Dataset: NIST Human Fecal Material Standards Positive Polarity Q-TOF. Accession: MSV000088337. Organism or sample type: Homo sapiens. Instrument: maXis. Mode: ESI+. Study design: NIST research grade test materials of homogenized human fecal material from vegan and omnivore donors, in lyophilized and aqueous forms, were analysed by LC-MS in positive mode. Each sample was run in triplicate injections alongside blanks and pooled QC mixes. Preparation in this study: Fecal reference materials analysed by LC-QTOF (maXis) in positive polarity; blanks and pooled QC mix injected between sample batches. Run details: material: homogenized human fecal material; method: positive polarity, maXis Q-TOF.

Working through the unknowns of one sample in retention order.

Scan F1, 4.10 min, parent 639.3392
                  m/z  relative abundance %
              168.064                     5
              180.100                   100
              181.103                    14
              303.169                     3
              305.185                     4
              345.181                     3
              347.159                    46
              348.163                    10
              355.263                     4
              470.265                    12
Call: Ion C34H47N4O8+, likely [M+H]+ of C34H46N4O8; structure open. Confidence 0.77.

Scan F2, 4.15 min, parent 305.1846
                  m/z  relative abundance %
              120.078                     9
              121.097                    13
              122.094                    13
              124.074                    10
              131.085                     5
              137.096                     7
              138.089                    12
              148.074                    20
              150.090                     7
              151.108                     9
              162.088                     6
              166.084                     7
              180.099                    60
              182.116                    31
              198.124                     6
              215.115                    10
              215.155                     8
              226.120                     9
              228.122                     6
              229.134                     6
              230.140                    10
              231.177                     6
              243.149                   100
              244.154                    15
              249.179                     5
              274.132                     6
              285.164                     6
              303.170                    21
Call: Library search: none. Formula candidates: C17H25N2O3+, score 0.44. By mass alone: 137.096 C9H13O+, 131.085 C10H11+.

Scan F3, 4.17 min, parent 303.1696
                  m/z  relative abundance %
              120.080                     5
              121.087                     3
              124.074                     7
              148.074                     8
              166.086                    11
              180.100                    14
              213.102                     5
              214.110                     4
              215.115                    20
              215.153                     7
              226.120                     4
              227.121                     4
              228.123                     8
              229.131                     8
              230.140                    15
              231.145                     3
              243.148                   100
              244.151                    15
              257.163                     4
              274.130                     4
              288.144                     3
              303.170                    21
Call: Peaks explained: 243.148 C15H19N2O+, 215.115 C13H15N2O+, 180.100 C10H14NO2+, 166.086 C9H12NO2+. Tentatively CCC1=C(C)C(=O)NC1=Cc1[nH]c(C)c(CCC(=O)O)c1C or a related isomer (C17H22N2O3, [M+H]+). Confidence 0.52.
Structure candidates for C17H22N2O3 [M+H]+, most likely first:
CCC1=C(C)C(=O)NC1=Cc1[nH]c(C)c(CCC(=O)O)c1C (20%)
CCC1=C(CC)C(=Cc2[nH]cc(CCC(=O)O)c2C)NC1=O (4%)
CCC1=C(C)C(=O)NC1=Cc1cc(C)c(CCCC(=O)O)[nH]1 (3%)
something else (73%)

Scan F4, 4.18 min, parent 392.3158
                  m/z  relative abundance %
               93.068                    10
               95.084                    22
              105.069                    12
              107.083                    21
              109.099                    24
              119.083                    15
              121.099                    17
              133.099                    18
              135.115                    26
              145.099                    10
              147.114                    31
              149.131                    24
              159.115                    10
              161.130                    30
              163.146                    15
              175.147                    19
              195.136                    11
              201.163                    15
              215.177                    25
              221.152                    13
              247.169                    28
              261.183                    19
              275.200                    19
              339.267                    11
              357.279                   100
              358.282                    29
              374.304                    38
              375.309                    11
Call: Tentatively CC(CCC(=O)O)C1CCC2C3C(O)CC4CC(N)CCC4(C)C3CCC12C or a related isomer (C24H41NO3, [M+H]+). Class: Steroids and steroid derivatives. Confidence 0.51.
Structure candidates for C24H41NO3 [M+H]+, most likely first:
CC(CCC(=O)O)C1CCC2C3C(O)CC4CC(N)CCC4(C)C3CCC12C (12%)
CC(CCC(=O)O)C1CCC2C3CCC4CC(N)CCC4(C)C3CC(O)C12C (8%)
something else (80%)

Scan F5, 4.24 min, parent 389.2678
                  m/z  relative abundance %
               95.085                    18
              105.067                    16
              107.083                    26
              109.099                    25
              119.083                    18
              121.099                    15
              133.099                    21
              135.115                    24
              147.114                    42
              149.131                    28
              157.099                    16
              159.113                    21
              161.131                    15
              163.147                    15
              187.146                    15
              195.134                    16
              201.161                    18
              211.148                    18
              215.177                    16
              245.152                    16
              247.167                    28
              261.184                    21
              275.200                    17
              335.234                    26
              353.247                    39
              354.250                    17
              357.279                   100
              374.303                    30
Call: Peaks explained: 353.247 C24H33O2+, 247.167 C16H23O2+, 147.114 C11H15+. Composition C24H37O4+; not identified further. Confidence 1.00.

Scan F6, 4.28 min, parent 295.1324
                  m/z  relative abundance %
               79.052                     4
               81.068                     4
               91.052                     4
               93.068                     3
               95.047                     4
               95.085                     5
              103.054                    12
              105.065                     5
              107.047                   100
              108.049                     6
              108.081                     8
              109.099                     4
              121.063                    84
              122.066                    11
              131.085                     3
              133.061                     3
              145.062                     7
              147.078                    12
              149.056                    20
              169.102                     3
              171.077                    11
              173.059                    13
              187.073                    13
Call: Ion C19H19O3+, likely [M+H]+ of C19H18O3; structure open. Confidence 0.72.

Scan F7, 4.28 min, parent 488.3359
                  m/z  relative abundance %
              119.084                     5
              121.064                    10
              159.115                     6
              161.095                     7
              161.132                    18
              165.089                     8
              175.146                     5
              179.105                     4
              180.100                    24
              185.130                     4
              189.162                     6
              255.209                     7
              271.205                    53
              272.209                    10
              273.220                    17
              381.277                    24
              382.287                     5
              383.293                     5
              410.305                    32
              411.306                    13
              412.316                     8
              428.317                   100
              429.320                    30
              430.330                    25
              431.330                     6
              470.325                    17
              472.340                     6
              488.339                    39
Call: Ion C29H46NO5+, likely [M+H]+ of C29H45NO5; structure open. Confidence 0.93.

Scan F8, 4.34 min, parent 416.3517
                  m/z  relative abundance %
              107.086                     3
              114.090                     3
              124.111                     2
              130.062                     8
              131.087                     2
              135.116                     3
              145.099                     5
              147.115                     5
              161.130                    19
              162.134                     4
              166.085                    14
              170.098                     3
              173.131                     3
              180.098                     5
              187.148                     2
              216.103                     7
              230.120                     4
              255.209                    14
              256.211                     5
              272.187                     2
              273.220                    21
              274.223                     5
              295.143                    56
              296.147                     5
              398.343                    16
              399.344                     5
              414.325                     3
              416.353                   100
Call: Assigned ions: 273.220 C19H29O+, 255.209 C19H27+, 166.085 C9H12NO2+, 161.130 C12H17+, 147.115 C11H15+, 145.099 C11H13+. Composition C27H46NO2+; not identified further.

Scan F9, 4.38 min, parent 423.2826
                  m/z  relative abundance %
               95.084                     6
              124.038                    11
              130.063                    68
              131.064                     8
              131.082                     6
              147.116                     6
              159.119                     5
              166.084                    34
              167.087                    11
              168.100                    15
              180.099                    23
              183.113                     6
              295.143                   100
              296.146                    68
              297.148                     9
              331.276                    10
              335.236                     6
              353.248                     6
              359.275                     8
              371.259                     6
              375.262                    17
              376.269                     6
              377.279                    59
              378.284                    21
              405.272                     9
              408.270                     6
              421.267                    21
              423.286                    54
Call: Ion C23H39N2O5+, likely [M+H]+ of C23H38N2O5; structure open. A better scan would help confirm this. Confidence 0.78.

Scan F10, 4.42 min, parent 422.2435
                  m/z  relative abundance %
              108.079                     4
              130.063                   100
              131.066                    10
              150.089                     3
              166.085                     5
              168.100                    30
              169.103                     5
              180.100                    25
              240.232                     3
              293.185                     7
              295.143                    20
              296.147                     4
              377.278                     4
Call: Ion C25H32N3O3+, likely [M+H]+ of C25H31N3O3; structure open. Confidence 0.89.

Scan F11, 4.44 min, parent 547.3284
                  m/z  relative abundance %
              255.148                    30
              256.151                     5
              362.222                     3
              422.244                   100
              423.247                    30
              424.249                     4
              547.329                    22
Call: Ion C32H43N4O4+, likely [M+H]+ of C32H42N4O4; structure open. Confidence 0.80.

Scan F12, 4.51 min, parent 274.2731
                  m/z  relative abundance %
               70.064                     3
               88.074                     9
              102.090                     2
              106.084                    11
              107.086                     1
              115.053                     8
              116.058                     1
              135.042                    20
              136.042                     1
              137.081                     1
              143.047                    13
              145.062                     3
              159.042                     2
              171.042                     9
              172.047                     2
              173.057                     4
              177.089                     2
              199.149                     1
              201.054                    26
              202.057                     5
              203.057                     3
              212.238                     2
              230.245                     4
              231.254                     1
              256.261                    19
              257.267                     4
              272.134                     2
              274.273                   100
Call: Composition C16H36NO2+; not identified further.

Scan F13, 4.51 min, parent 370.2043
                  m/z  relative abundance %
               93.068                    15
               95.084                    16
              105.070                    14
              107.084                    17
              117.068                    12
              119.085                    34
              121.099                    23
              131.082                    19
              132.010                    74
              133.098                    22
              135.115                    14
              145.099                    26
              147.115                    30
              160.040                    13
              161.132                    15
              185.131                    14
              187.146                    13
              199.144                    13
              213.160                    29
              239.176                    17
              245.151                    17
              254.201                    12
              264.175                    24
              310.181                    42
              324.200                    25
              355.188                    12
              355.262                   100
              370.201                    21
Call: Ion formula probably C19H32NO4S+. Confidence 0.61.

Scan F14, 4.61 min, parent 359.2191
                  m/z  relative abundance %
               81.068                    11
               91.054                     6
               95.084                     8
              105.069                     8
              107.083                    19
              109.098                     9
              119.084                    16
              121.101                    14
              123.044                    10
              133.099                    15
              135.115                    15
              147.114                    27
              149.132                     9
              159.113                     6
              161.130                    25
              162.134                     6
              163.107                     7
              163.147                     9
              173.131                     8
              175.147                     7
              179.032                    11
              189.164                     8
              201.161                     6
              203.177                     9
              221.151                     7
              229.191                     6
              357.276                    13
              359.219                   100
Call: Ion formula probably C20H32NaO4+. A better scan would help confirm this. Confidence 0.69.

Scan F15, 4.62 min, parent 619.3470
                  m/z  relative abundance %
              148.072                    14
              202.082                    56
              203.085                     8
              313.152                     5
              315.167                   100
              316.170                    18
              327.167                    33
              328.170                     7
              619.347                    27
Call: Likely Stercobilinogen, CCC1C(=O)NC(Cc2[nH]c(Cc3[nH]c(CC4NC(=O)C(C)C4CC)c(C)c3CCC(=O)O)c(CCC(=O)O)c2C)C1C (C33H48N4O6, [M+Na]+). Confidence 0.76.
Structure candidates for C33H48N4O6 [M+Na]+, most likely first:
Stercobilinogen, CCC1C(=O)NC(Cc2[nH]c(Cc3[nH]c(CC4NC(=O)C(C)C4CC)c(C)c3CCC(=O)O)c(CCC(=O)O)c2C)C1C (76%)
something else (24%)

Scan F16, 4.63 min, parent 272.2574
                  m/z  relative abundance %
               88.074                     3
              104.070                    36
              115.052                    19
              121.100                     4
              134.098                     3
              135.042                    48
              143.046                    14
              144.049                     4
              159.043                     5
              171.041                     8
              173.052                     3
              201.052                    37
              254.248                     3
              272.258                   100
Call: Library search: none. No confident formula. By mass alone: 104.070 C4H10NO2+, 88.074 C4H10NO+.

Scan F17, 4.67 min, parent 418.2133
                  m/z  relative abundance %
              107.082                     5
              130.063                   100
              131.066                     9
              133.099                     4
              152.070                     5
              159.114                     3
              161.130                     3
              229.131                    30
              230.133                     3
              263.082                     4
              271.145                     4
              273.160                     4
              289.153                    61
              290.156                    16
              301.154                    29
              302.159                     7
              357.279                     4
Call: Ion C25H28N3O3+, likely [M+H]+ of C25H27N3O3; structure open. Confidence 0.87.

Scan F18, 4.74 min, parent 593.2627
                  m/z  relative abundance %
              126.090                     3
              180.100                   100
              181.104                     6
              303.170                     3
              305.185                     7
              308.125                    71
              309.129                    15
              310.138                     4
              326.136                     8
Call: Likely Piperine, O=C(C=CC=Cc1ccc2c(c1)OCO2)N1CCCCC1 (C17H19NO3, [2M+Na]+). Class: Benzodioxoles. This ion alone may not settle the call. Confidence 0.86.

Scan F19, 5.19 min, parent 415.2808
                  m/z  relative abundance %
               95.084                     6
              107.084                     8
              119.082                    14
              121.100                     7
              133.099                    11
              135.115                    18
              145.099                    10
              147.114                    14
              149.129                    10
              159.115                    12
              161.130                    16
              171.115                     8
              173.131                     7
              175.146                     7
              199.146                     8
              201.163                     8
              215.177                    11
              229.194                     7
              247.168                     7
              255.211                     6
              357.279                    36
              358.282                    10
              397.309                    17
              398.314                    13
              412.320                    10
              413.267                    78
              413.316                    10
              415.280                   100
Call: Composition C24H40NaO4+; not identified further. Confidence 1.00.
